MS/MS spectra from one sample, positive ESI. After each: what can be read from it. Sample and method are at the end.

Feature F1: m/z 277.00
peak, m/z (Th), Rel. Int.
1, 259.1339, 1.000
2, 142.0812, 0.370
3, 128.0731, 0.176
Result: Reads as inorganic or metal-containing ion. This scan alone may not settle the call. Estimated probability 0.78. RT 613 s.

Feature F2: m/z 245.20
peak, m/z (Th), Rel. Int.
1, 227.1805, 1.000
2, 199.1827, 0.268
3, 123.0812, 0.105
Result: Reads as inorganic or metal-containing ion. This scan alone may not settle the call. Estimated probability 0.78. RT 613 s.

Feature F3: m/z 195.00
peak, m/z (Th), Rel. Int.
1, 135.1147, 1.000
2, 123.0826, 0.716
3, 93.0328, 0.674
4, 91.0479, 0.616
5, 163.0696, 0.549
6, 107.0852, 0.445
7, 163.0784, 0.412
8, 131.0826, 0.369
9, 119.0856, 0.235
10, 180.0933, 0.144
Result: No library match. Formula: undetermined. RT 613 s.

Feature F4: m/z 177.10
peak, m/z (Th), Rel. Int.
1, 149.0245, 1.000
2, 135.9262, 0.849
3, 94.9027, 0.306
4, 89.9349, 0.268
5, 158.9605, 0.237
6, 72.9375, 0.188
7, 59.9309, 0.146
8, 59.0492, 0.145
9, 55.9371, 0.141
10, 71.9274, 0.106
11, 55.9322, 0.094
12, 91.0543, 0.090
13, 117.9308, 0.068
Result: Reads as inorganic or metal-containing ion. This scan alone may not settle the call. Estimated probability 0.78. RT 613 s.

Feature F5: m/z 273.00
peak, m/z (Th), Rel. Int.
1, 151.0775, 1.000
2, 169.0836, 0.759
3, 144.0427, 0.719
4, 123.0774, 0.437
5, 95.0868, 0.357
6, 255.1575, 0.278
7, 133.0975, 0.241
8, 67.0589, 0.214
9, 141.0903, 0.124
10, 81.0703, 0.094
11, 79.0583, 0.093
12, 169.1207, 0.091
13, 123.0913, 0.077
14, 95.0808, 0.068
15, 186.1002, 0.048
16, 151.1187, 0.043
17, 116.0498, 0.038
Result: Reads as inorganic or metal-containing ion. This scan alone may not settle the call. Estimated probability 0.78. RT 614 s.

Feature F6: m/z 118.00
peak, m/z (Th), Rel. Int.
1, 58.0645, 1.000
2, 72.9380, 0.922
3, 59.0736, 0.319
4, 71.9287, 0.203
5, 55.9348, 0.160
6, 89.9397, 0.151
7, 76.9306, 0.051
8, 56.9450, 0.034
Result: Reads as inorganic or metal-containing ion. Estimated probability 0.80. RT 613 s.

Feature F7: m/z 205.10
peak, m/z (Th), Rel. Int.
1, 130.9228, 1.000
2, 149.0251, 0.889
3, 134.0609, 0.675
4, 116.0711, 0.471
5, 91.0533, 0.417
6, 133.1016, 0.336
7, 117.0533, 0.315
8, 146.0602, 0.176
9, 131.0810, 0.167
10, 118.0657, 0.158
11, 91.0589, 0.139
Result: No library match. Formula: undetermined. Small ions: 131.0810 C5H11N2O2+. RT 613 s.

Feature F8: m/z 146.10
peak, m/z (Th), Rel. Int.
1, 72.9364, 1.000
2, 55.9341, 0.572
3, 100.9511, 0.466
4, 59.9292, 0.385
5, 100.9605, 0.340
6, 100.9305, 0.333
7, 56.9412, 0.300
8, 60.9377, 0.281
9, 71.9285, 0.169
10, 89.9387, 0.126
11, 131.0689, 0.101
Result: Reads as inorganic or metal-containing ion. Estimated probability 0.80. RT 612 s.

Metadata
Source: Mus musculus
Acquired on: ABI Sciex 5600 TripleTOF
Material: serum
Genotype: Ahr heterozygous (Ahr+/-)
Treatment: none (chow diet)
Sample: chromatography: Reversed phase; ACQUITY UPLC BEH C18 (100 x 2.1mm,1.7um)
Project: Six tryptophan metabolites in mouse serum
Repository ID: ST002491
